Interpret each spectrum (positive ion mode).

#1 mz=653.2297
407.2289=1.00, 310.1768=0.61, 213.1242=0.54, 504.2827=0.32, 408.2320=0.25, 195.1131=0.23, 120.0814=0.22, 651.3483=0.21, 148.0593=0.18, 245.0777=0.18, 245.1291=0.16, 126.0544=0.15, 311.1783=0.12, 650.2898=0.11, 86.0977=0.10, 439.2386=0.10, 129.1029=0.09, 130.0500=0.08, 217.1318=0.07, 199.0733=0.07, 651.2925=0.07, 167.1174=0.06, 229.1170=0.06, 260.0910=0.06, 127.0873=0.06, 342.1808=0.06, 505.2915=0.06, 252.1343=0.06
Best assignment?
Fragments with one fitting formula: 130.0500 C5H8NO3+, 129.1029 C6H13N2O+, 127.0873 C6H11N2O+, 120.0814 C8H10N+. No formula scored well. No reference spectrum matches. tR 197 s.

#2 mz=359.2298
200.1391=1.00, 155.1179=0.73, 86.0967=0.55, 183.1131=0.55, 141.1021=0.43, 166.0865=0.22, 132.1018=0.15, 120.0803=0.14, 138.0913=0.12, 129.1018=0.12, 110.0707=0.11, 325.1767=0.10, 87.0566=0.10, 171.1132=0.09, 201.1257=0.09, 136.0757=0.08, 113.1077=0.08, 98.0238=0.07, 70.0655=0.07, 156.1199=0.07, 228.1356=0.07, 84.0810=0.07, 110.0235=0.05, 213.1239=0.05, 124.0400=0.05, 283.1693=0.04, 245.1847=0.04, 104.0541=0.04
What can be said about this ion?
Likely formula C16H30N4O5 ([M+H]+, ion C16H31N4O5+). Likely class: Polypeptides. Confidence 0.97. tR 198 s.
Candidates for C16H30N4O5 [M+H]+, with the chance of each: 0.30 Asn-Leu-Leu, CC(C)CC(NC(=O)C(CC(C)C)NC(=O)C(N)CC(N)=O)C(=O)O | 0.70 something else
Annotated peaks: m/z 70.0655 C4H8N+ | m/z 84.0810 C5H10N+ | m/z 86.0967 C5H12N+ | m/z 98.0238 C4H4NO2+ | m/z 110.0235 C5H4NO2+ | m/z 110.0707 C5H8N3+ | m/z 113.1077 C6H13N2+ | m/z 120.0803 C8H10N+ | m/z 124.0400 C6H6NO2+ | m/z 129.1018 C6H13N2O+ | m/z 132.1018 C6H14NO2+ | m/z 136.0757 C8H10NO+ | m/z 138.0913 C8H12NO+ | m/z 141.1021 C7H13N2O+ | m/z 155.1179 C8H15N2O+ | m/z 166.0865 C9H12NO2+ | m/z 171.1132 C8H15N2O2+ | m/z 183.1131 C9H15N2O2+ | m/z 200.1391 C9H18N3O2+ | m/z 213.1239 C10H17N2O3+ | m/z 228.1356 C10H18N3O3+

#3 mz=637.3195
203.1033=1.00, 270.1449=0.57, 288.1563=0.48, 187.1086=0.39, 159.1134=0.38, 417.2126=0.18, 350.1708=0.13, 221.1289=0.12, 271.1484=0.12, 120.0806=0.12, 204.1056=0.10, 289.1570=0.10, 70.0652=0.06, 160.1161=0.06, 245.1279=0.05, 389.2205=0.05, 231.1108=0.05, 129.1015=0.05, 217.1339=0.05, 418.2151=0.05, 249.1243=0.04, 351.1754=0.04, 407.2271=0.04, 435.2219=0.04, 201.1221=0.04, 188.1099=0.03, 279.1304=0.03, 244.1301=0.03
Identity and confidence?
Fragments with one fitting formula: 159.1134 C7H15N2O2+, 120.0806 C8H10N+, 70.0652 C4H8N+. No formula scored well. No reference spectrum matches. tR 199 s.

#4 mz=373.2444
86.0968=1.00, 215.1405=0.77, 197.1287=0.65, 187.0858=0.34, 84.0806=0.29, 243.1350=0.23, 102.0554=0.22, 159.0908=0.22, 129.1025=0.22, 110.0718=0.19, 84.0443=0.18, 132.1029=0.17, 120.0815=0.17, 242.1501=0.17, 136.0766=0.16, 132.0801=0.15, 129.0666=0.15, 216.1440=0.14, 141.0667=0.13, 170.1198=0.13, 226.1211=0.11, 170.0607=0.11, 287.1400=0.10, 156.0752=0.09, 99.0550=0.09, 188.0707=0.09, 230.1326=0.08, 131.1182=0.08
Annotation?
Fragments with one fitting formula: 141.0667 C6H9N2O2+, 136.0766 C8H10NO+, 132.1029 C6H14NO2+, 131.1182 C6H15N2O+, 129.1025 C6H13N2O+, 129.0666 C5H9N2O2+, 120.0815 C8H10N+, 110.0718 C5H8N3+, 102.0554 C4H8NO2+, 99.0550 C4H7N2O+, 86.0968 C5H12N+, 84.0806 C5H10N+, 84.0443 C4H6NO+. No formula scored well. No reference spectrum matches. tR 199 s.

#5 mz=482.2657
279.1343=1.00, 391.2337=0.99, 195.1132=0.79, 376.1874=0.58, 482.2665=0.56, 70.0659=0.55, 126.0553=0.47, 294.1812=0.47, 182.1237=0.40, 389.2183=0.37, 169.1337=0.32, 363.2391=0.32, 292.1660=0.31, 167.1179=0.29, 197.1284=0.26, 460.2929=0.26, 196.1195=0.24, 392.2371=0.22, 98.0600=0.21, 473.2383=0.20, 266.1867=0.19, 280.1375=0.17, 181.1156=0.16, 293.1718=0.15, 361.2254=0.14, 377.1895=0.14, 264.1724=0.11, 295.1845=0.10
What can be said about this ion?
Fragments with one fitting formula: 126.0553 C6H8NO2+, 70.0659 C4H8N+. No formula scored well. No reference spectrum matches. tR 204 s.

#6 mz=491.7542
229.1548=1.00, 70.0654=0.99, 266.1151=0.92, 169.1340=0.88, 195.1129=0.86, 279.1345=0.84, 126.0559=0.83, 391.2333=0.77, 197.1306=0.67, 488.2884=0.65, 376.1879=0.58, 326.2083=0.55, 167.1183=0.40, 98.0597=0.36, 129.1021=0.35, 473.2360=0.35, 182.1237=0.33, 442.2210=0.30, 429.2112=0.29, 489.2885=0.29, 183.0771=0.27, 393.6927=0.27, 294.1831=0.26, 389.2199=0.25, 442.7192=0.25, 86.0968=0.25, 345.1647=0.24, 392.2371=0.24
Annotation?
Fragments with one fitting formula: 169.1340 C9H17N2O+, 167.1183 C9H15N2O+, 126.0559 C6H8NO2+, 86.0968 C5H12N+, 70.0654 C4H8N+. No formula scored well. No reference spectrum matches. tR 205 s.

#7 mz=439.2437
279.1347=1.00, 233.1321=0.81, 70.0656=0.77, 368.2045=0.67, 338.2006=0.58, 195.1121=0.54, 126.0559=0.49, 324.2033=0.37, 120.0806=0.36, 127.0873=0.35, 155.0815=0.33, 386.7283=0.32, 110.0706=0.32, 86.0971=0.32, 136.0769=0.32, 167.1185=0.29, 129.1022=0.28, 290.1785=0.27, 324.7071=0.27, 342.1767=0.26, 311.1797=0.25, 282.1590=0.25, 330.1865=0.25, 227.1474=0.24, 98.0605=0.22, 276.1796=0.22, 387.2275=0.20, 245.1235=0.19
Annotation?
Fragments with one fitting formula: 167.1185 C9H15N2O+, 136.0769 C8H10NO+, 127.0873 C6H11N2O+, 126.0559 C6H8NO2+, 120.0806 C8H10N+, 98.0605 C5H8NO+, 86.0971 C5H12N+, 70.0656 C4H8N+. No formula scored well. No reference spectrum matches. tR 205 s.

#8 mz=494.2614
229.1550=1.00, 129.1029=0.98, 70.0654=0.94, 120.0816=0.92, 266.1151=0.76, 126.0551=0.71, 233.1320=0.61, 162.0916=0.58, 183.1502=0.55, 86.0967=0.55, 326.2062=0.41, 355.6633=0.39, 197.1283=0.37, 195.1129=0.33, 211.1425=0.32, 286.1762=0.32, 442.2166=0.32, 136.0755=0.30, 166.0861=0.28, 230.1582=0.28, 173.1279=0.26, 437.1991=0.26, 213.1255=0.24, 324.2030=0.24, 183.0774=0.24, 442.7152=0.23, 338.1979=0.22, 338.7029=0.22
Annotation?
Fragments with one fitting formula: 129.1029 C6H13N2O+, 120.0816 C8H10N+, 86.0967 C5H12N+, 70.0654 C4H8N+. No formula scored well. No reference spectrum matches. tR 207 s.

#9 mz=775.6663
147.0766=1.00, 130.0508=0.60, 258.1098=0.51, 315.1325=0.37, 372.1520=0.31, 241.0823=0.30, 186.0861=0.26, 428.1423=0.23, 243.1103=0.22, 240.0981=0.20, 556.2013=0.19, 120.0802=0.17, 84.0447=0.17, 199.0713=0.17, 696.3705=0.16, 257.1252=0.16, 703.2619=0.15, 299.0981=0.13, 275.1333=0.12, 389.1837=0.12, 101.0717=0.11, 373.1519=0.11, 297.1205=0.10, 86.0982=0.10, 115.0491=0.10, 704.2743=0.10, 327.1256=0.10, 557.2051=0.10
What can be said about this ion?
Fragments with one fitting formula: 147.0766 C5H11N2O3+, 130.0508 C5H8NO3+, 101.0717 C4H9N2O+, 84.0447 C4H6NO+. No formula scored well. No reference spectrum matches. tR 210 s.

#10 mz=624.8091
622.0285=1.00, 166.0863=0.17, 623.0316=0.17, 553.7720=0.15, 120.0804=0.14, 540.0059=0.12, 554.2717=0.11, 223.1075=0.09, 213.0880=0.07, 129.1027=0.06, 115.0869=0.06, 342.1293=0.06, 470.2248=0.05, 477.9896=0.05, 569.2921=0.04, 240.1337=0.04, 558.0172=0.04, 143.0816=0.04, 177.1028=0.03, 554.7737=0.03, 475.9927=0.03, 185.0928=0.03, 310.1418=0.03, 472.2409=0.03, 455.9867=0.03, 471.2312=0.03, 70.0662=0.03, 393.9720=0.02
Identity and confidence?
Fragments with one fitting formula: 129.1027 C6H13N2O+, 115.0869 C5H11N2O+. No formula scored well. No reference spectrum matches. tR 211 s.

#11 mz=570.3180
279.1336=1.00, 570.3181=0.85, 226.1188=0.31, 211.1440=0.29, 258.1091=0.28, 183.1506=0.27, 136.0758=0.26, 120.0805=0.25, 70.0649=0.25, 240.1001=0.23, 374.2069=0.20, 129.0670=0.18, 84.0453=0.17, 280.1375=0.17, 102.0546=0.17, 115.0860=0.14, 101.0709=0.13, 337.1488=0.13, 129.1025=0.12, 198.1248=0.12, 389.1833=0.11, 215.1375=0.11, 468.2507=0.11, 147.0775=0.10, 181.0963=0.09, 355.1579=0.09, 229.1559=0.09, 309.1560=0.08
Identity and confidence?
Fragments with one fitting formula: 129.1025 C6H13N2O+, 120.0805 C8H10N+, 102.0546 C4H8NO2+, 101.0709 C4H9N2O+, 84.0453 C4H6NO+, 70.0649 C4H8N+. No formula scored well. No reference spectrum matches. tR 215 s.

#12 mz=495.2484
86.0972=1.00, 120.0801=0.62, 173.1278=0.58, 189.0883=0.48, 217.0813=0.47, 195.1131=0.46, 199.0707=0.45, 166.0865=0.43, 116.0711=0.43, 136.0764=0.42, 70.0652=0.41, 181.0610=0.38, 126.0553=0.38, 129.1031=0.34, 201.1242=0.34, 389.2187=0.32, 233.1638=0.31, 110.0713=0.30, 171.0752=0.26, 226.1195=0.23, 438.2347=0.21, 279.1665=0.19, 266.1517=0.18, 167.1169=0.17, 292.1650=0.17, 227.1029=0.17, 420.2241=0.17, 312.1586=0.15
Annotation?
Ion formula probably C23H35N4O8+. This scan alone may not settle the call. Confidence 0.53. tR 216 s.
Annotated peaks: m/z 70.0652 C4H8N+ | m/z 86.0972 C5H12N+ | m/z 110.0713 C5H8N3+ | m/z 116.0711 C5H10NO2+ | m/z 126.0553 C6H8NO2+ | m/z 129.1031 C6H13N2O+ | m/z 136.0764 C8H10NO+ | m/z 166.0865 C9H12NO2+ | m/z 181.0610 C8H9N2O3+ | m/z 189.0883 C7H13N2O4+ | m/z 195.1131 C10H15N2O2+ | m/z 201.1242 C9H17N2O3+ | m/z 226.1195 C10H16N3O3+ | m/z 227.1029 C10H15N2O4+ | m/z 266.1517 C13H20N3O3+ | m/z 279.1665 C10H23N4O5+ | m/z 420.2241 C17H32N4O8+•

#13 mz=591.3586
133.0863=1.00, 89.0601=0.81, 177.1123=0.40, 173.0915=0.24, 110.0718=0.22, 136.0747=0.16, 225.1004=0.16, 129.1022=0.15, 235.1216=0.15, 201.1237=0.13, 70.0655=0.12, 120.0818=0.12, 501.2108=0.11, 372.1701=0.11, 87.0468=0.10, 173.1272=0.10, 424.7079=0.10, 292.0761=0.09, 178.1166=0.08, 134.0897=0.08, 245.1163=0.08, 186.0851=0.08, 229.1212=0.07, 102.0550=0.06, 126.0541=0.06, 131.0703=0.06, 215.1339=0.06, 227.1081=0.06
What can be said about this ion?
Fragments with one fitting formula: 133.0863 C6H13O3+, 120.0818 C8H10N+, 110.0718 C5H8N3+, 102.0550 C4H8NO2+, 89.0601 C4H9O2+, 70.0655 C4H8N+. No formula scored well. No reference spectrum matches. tR 218 s.

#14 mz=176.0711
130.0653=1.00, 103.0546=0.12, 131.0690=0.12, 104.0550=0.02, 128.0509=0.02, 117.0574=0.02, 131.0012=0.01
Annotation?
Likely Indole-3-acetic acid, O=C(O)Cc1c[nH]c2ccccc12 (C10H9NO2, [M+H]+). Likely class: Indoles and derivatives. Confidence 0.71. tR 221 s.
Candidates for C10H9NO2 [M+H]+, with the chance of each: 0.71 Indole-3-acetic acid, O=C(O)Cc1c[nH]c2ccccc12 | 0.29 something else
Annotated peaks: m/z 103.0546 C8H7+ | m/z 130.0653 C9H8N+ indolylmethyl (quinolinium)

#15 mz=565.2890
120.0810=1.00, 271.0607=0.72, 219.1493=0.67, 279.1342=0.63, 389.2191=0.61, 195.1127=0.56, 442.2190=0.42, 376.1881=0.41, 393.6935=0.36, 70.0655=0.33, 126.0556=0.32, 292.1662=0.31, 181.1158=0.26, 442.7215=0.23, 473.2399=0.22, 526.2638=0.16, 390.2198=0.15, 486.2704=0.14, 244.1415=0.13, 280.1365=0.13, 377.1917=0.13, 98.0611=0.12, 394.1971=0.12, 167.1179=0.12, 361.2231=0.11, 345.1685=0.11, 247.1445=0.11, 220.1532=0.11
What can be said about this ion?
Fragments with one fitting formula: 126.0556 C6H8NO2+, 120.0810 C8H10N+, 70.0655 C4H8N+. No formula scored well. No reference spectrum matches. tR 226 s.

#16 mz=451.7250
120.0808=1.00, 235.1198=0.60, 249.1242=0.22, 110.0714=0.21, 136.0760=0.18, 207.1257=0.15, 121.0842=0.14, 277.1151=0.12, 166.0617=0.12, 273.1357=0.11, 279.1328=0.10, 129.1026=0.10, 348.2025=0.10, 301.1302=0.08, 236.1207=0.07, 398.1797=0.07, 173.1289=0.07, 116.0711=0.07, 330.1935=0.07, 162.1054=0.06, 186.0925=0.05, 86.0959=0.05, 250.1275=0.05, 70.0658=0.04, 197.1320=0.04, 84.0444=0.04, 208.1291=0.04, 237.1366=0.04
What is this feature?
Fragments with one fitting formula: 173.1289 C8H17N2O2+, 136.0760 C8H10NO+, 129.1026 C6H13N2O+, 120.0808 C8H10N+, 116.0711 C5H10NO2+, 110.0714 C5H8N3+. No formula scored well. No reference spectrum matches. tR 226 s.

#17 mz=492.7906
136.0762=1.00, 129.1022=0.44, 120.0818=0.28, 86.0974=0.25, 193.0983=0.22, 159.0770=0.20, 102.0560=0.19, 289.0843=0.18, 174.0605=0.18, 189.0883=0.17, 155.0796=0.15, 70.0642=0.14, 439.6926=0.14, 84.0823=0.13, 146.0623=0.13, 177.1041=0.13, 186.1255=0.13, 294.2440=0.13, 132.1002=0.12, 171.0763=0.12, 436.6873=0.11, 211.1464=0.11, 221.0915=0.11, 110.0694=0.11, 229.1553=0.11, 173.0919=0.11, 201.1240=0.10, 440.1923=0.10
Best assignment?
Fragments with one fitting formula: 173.0919 C7H13N2O3+, 171.0763 C7H11N2O3+, 159.0770 C6H11N2O3+, 136.0762 C8H10NO+, 120.0818 C8H10N+, 102.0560 C4H8NO2+, 86.0974 C5H12N+. No formula scored well. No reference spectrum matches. tR 226 s.

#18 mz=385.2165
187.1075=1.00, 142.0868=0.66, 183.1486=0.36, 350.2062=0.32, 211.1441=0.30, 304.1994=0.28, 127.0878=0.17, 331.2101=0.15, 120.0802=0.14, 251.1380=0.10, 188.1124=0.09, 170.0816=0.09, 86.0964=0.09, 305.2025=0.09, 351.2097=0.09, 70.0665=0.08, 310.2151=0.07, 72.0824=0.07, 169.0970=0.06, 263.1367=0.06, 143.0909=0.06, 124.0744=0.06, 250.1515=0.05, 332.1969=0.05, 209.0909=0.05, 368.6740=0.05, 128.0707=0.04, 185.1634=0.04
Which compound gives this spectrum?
Fragments with one fitting formula: 170.0816 C8H12NO3+, 142.0868 C7H12NO2+, 86.0964 C5H12N+. No formula scored well. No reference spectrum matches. tR 227 s.

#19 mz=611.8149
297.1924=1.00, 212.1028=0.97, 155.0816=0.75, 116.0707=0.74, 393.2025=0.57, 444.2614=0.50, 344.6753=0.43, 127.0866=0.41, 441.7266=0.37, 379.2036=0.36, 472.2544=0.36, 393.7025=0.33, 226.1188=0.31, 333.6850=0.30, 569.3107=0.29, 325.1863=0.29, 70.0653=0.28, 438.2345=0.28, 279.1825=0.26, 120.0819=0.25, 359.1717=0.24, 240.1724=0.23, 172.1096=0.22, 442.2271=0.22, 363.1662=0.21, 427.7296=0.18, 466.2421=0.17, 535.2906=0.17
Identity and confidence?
Fragments with one fitting formula: 120.0819 C8H10N+, 116.0707 C5H10NO2+, 70.0653 C4H8N+. No formula scored well. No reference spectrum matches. tR 231 s.

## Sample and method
Organism: Homo sapiens
Acquired on: maXis
Study design: Saliva from ten healthy volunteers was collected at nine time points over a day, with some time points taken before and after tooth brushing. The study profiles saliva metabolite variation over time and with brushing.
Run details: material: saliva; time: time point 1; extract: methanol; treatment: before tooth brushing
Title: SEED - Saliva Metabolomics
Tags: SEED, Saliva
